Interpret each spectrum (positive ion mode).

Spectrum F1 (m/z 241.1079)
strong (>30%): 135.0805 [C9H11O+ (C3H6O4 lost)] 181.0862 [C10H13O3+ (C2H4O2 lost)]
medium (5-30%): 121.0647 [C8H9O+ (C4H8O4 lost)] 136.0856 182.0903
weak (<5%): 131.0849 139.0735 149.0971 159.0816
Interpretation: Likely formula C12H16O5 ([M+H]+, ion C12H17O5+). Confidence 0.89. Retention time: 4.7 min.
Candidates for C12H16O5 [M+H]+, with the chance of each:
- 44% 3,4-dimethyl-5-carboxyethyl-2-furanpropanoic acid, Cc1c(CCC(=O)O)oc(CCC(=O)O)c1C
- 11% 2-(2-carboxyethyl)-4,5-diethylfuran-3-carboxylic acid, CCc1oc(CCC(=O)O)c(C(=O)O)c1CC
- 7% CC1=C(CCC(=O)O)C(=O)C(CC(=O)O)CC1
- 5% 3-methyl-5-carboxypropyl-2-furanpropanoic acid, Cc1cc(CCCC(=O)O)oc1CCC(=O)O
- 4% 4-[2-(2-carboxyethyl)-4-methylfuran-3-yl]butanoic acid, Cc1coc(CCC(=O)O)c1CCCC(=O)O
- 29% something else

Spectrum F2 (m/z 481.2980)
strong (>30%): 215.1804 [C16H23+] 401.3412 [C27H45O2+ (SO3 lost)]
medium (5-30%): 93.0689 105.0687 107.0860 [C8H11+] 109.1001 115.0747 [C6H11O2+] 121.1008 [C9H13+] 133.0994 135.1178 [C10H15+] 145.1010 [C11H13+] 147.1186 149.1332 [C11H17+] 159.1177 [C12H15+] 161.1332 [C12H17+] 163.1476 [C12H19+] 175.1475 [C13H19+] 177.1662 184.0728 189.1630 190.1644 201.1641 [C15H21+] 203.1775 216.1821 217.1960 [C16H25+] 227.1789 [C17H23+] 229.1965 243.2097 257.2257 [C19H29+] 291.2335 [C19H31O2+ (C8H14O3S lost)] 292.2297 305.2481 [C20H33O2+ (C7H12O3S lost)] 319.2639 [C21H35O2+ (C6H10O3S lost)] 402.3450 403.3553
weak (<5%): 123.1176 [C9H15+]
Interpretation: Likely formula C27H48O7S ([M+H-2H2O]+, ion C27H45O5S+). Class: Steroids and steroid derivatives. Confidence 0.81. Retention time: 6.0 min.

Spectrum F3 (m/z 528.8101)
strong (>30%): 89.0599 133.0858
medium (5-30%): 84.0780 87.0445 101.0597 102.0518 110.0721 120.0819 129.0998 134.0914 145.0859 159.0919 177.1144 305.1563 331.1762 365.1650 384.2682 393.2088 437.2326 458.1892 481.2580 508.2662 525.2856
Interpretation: Low-mass fragments fit 159.0919 C10H11N2+, 89.0599 C4H9O2+, 87.0445 C4H7O2+. Possible markers: 159.0919 (tryptophan immonium), 89.0599 (polyethylene glycol unit). Retention time: 4.3 min.

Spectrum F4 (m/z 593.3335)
strong (>30%): 343.1663 [C19H23N2O4+] 344.1734 [C19H24N2O4+•] 593.3335 [C33H45N4O6+ precursor]
medium (5-30%): 345.1767 468.2491 [C26H34N3O5+ (C7H11NO lost)] 469.2553 [C26H35N3O5+•]
weak (<5%): 346.1805 470.2600
Interpretation: Likely formula C33H44N4O6 ([M+H]+, ion C33H45N4O6+). Confidence 0.74. Retention time: 4.5 min.
Candidates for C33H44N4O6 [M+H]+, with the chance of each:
- 16% CCC1=C(C)C(Cc2[nH]c(C=C3N=C(CC4NC(=O)C(C)C4CC)C(C)=C3CCC(=O)O)c(CCC(=O)O)c2C)NC1=O (in silico)
- 84% something else

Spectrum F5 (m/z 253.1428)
strong (>30%): 135.0813 [C9H11O+ (C5H10O3 lost)] 137.0602 [C8H9O2+ (C6H12O2 lost)] 195.1015 [C11H15O3+ (C3H6O lost)]
medium (5-30%): 107.0485 [C7H7O+ (C7H14O3 lost)] 107.0869 109.0651 [C7H9O+ (C7H12O3 lost)] 121.0651 [C8H9O+ (C6H12O3 lost)] 131.0852 [C10H11+ (C4H10O4 lost)] 136.0844 147.0811 [C10H11O+ (C4H10O3 lost)] 149.0966 [C10H13O+ (C4H8O3 lost)] 163.1111 [C11H15O+ (C3H6O3 lost)] 177.0897 191.1061 [C12H15O2+ (C2H6O2 lost)]
weak (<5%): 79.0541 91.0523 95.0492 [C6H7O+ (C8H14O3 lost)] 115.0548 121.1047 161.1016
Interpretation: Best ion formula, uncertain: C14H21O4+. Confidence 0.50. Retention time: 4.9 min.

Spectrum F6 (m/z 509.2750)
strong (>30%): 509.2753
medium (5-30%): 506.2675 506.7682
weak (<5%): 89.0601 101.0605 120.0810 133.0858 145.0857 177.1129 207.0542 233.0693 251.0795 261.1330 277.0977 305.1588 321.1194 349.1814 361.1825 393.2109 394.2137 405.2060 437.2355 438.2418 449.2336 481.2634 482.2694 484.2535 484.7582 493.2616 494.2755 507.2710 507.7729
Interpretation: Low-mass fragments fit 120.0810 C8H10N+, 89.0601 C4H9O2+. Possible markers: 89.0601 (polyethylene glycol unit). Retention time: 4.3 min.

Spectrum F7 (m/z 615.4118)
strong (>30%): 597.4020 [C34H53N4O5+ (H2O lost)] 615.4110 [C34H55N4O6+ precursor]
medium (5-30%): 170.0928 [C7H12N3O2+] 224.1042 241.1298 [C10H17N4O3+] 579.3906 [C34H51N4O4+ (2 H2O lost)] 598.4010
weak (<5%): 84.0450 86.0960 [C5H12N+] 129.1017 [C6H13N2O+] 153.0680 180.1161 197.1396 [C9H17N4O+] 222.1338 242.1321 580.4009 599.4080
Interpretation: Tentatively CC(CCC(=O)O)C1CCC2C3C(O)CC4CC(NCCC(=O)NC(Cc5cncn5C)C(=O)O)CCC4(C)C3CCC12C (C34H54N4O6, [M+H]+). Confidence 0.54. Retention time: 4.6 min.
Candidates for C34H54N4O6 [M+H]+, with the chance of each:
- 54% CC(CCC(=O)O)C1CCC2C3C(O)CC4CC(NCCC(=O)NC(Cc5cncn5C)C(=O)O)CCC4(C)C3CCC12C
- 6% CC(CCC(=O)NCCC(=O)NC(Cc1cncn1C)C(=O)O)C1CCC2C3CCC4CC(O)CCC4(C)C3CC(O)C12C (in silico)
- 40% something else

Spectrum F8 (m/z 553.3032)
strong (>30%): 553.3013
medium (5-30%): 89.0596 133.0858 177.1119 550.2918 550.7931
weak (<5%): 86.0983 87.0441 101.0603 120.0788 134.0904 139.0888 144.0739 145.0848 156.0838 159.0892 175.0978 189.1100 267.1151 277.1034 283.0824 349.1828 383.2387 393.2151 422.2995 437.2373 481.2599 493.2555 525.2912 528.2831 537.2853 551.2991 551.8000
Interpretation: Low-mass fragments fit 101.0603 C5H9O2+, 89.0596 C4H9O2+, 87.0441 C4H7O2+. Possible markers: 89.0596 (polyethylene glycol unit). Retention time: 4.3 min.

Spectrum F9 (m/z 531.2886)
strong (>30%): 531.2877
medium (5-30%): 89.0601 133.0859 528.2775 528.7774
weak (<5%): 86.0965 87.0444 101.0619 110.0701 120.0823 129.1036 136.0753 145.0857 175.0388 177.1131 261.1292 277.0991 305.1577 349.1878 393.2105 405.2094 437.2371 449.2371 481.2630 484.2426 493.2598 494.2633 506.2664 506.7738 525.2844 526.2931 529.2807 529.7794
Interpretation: Low-mass fragments fit 89.0601 C4H9O2+, 87.0444 C4H7O2+, 86.0965 C5H12N+. Possible markers: 89.0601 (polyethylene glycol unit). Retention time: 4.3 min.

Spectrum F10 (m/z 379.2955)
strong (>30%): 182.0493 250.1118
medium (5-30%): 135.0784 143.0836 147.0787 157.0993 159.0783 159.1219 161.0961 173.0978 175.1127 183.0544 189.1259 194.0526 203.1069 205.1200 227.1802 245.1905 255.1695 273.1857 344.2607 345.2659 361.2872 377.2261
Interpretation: The ion is C22H39N2O3+. A better scan would help confirm this. Some main peaks are unassigned, so the spectrum may be mixed. Retention time: 5.0 min.

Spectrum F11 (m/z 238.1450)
strong (>30%): 178.1229 [C11H16NO+ (C2H4O2 lost)]
medium (5-30%): 109.0652 [C7H9O+ (C6H11NO2 lost)] 119.0855 [C9H11+ (C4H9NO3 lost)] 136.1122 [C9H14N+ (C4H6O3 lost)] 148.0775 150.1287 [C10H16N+ (C3H4O3 lost)] 179.1267 238.1440 [C13H20NO3+ precursor]
weak (<5%): 107.0720 107.0860 108.0810 109.1005 117.0694 120.0866 121.0905 135.1063 137.0960 149.0828
Interpretation: Likely formula C13H19NO3 ([M+H]+, ion C13H20NO3+). Confidence 0.85. Retention time: 5.5 min.

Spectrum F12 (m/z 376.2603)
strong (>30%): 302.1869 [C17H24N3O2+ (C4H10O lost)] 376.2598 [C21H34N3O3+ precursor]
medium (5-30%): 208.1450 [C11H18N3O+ (C10H16O2 lost)] 209.1284 [C11H17N2O2+ (C10H17NO lost)] 218.1300 275.1757 [C16H23N2O2+ (*c1cc(NC(=O)C(C)(C)C)cc(NC(=O)C(C)(C)C)c1)] 292.2021 [C16H26N3O2+ (*Nc1cc(NC(=O)C(C)(C)C)cc(NC(=O)C(C)(C)C)c1)] 293.1868 [C16H25N2O3+ (C5H9N lost)] 303.1898
weak (<5%): 125.0713 [C6H9N2O+] 126.0554 [C6H8NO2+] 191.1184 [C11H15N2O+ (C10H19NO2 lost)] 210.1286 219.1147 274.1931 276.1780 294.1913 304.1967 343.2265 358.2488 [C21H32N3O2+ (H2O lost)]
Interpretation: Likely CC(C)(C)C(=O)Nc1cc(NC(=O)C(C)(C)C)cc(NC(=O)C(C)(C)C)c1 (C21H33N3O3, [M+H]+). Class: Benzene and substituted derivatives. Confidence 0.71. Retention time: 5.9 min.
Candidates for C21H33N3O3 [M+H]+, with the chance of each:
- 71% CC(C)(C)C(=O)Nc1cc(NC(=O)C(C)(C)C)cc(NC(=O)C(C)(C)C)c1
- 29% something else

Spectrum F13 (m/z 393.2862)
strong (>30%): 376.2597 [C21H34N3O3+ (NH3 lost)]
medium (5-30%): 133.1014 [C10H13+] 209.1295 [C11H17N2O2+ (C10H20N2O lost)] 292.2039 293.1893 302.1882 [C19H26O3+•] 355.2654 377.2636
weak (<5%): 105.0688 109.1009 131.0894 135.0844 135.1168 145.1026 159.1158 173.1306 187.1489 199.1464 211.1459 218.1280 227.1794 247.1685 294.1923 303.1917 319.2401 337.2547 358.2486 378.2686
Interpretation: Tentatively CC(C)(C)C(=O)Nc1cc(NC(=O)C(C)(C)C)cc(NC(=O)C(C)(C)C)c1 (C21H33N3O3, [M+NH4]+). Confidence 0.64. Retention time: 5.9 min.
Candidates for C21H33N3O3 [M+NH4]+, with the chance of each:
- 64% CC(C)(C)C(=O)Nc1cc(NC(=O)C(C)(C)C)cc(NC(=O)C(C)(C)C)c1
- 5% N-[3,5-bis(2-methylbutanoylamino)phenyl]-2-methylbutanamide, CCC(C)C(=O)Nc1cc(NC(=O)C(C)CC)cc(NC(=O)C(C)CC)c1
- 31% something else

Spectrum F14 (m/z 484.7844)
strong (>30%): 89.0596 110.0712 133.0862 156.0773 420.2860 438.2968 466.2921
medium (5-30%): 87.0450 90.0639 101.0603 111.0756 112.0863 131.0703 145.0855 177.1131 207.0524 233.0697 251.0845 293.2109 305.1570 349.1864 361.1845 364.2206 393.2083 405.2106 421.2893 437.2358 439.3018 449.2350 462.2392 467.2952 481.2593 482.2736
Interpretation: Low-mass fragments fit 133.0862 C6H13O3+, 131.0703 C6H11O3+, 112.0863 C5H10N3+, 110.0712 C5H8N3+, 101.0603 C5H9O2+, 89.0596 C4H9O2+. Possible markers: 133.0862 (polyethylene glycol unit), 110.0712 (histidine immonium), 89.0596 (polyethylene glycol unit). Retention time: 4.3 min.

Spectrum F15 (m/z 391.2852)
strong (>30%): 376.2597 [C23H36O4+•]
medium (5-30%): 133.1020 [C10H13+] 145.1022 [C11H13+] 159.1170 [C12H15+] 173.1316 185.1347 209.1286 213.1637 [C16H21+ (C8H18O4 lost)] 227.1419 241.1569 292.2014 302.1879 [C19H26O3+•] 337.2519 [C24H33O+ (3 H2O lost)] 355.2623 [C24H35O2+ (2 H2O lost)] 377.2667
weak (<5%): 95.0854 105.0694 107.0842 119.0848 [C9H11+] 131.0851 135.1171 143.0879 147.1188 161.1312 165.1266 171.1185 175.1492 187.1522 199.1500 200.1539 255.1729 275.1723 293.1870 319.2497 338.2569 356.2671
Interpretation: Likely formula C24H38O4 ([M+H]+, ion C24H39O4+). A better scan would help confirm this. Confidence 0.76. Retention time: 5.9 min.
Candidates, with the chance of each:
- 14% CC(CCC(=O)O)C1CCC2C3CC(=O)C4CC(O)CCC4(C)C3CCC12C as [M+H]+
- 6% 3beta,7beta-Dihydroxychol-5-en-24-oic Acid, CC(CCC(=O)O)C1CCC2C3C(O)C=C4CC(O)CCC4(C)C3CCC12C as [M+H]+
- 4% Muricholic acid, CC(CCC(=O)O)C1CCC2C3C(O)C(O)C4CC(O)CCC4(C)C3CCC12C as [M+H-H2O]+
- 3% 12alpha-hydroxy-3-oxo-5beta-cholan-24-oate, CC(CCC(=O)O)C1CCC2C3CCC4CC(=O)CCC4(C)C3CC(O)C12C as [M+H]+
- 73% something else

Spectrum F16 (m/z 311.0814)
strong (>30%): 108.0445 [C6H6NO+] 156.0116 [C6H6NO2S+ (*S(=O)(=O)c1ccc(N)cc1)] 156.0770 [C6H10N3O2+ (*Nc1cc(OC)nc(OC)n1)]
medium (5-30%): 92.0496 [C6H6N+ (*c1ccc(N)cc1)] 154.0614 [C6H8N3O2+ (*Nc1cc(OC)nc(OC)n1)] 155.0686 157.0797 173.0585 218.0232 [C6H8N3O4S+ (*S(=O)(=O)Nc1cc(OC)nc(OC)n1)] 245.1033 [C12H13N4O2+ (H2O2S lost)] 311.0805 [C12H15N4O4S+ precursor]
weak (<5%): 127.0501 141.0535 230.0802
Interpretation: Likely Sulfadimethoxine, COc1cc(NS(=O)(=O)c2ccc(N)cc2)nc(OC)n1 (C12H14N4O4S, [M+H]+). Confidence 0.79. Retention time: 4.7 min.
Candidates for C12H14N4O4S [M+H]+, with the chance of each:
- 79% Sulfadimethoxine, COc1cc(NS(=O)(=O)c2ccc(N)cc2)nc(OC)n1
- 9% sulphamoprine, COc1cc(OC)nc(NS(=O)(=O)c2ccc(N)cc2)n1
- 5% Sulfadoxine, COc1ncnc(NS(=O)(=O)c2ccc(N)cc2)c1OC
- 7% something else

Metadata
Organism: Kyphosus
Instrument: maXis
Sample metadata: method: polar C18, ESI positive, DDA, maXis HD; material: gut digesta; gut section: hindgut 3; extract: 50% MeOH/H2O
Dataset: Fishgut Samples from Kona June 2019
